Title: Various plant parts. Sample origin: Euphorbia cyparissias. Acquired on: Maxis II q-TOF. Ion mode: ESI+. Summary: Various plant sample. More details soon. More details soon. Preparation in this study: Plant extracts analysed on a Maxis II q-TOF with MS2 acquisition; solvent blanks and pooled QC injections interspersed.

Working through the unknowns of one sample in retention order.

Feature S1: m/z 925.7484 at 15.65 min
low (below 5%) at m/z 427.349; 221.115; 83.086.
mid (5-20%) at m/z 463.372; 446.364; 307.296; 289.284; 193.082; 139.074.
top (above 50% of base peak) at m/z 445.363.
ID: Ion formula C58H101O8+; adduct and structure open. Another ion of the same compound would help confirm this. Much of the strong signal is not assigned to this ion.

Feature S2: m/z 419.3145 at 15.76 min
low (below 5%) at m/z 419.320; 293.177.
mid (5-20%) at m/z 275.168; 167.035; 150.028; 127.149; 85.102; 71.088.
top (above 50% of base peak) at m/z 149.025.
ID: Ion formula C26H43O4+; adduct and structure open. This scan alone may not settle the call. Much of the strong signal is not assigned to this ion.

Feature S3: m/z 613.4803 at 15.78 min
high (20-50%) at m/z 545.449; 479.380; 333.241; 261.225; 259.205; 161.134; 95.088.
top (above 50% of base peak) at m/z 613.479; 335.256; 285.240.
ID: Ion formula C39H65O5+; adduct and structure open. This scan alone may not settle the call.
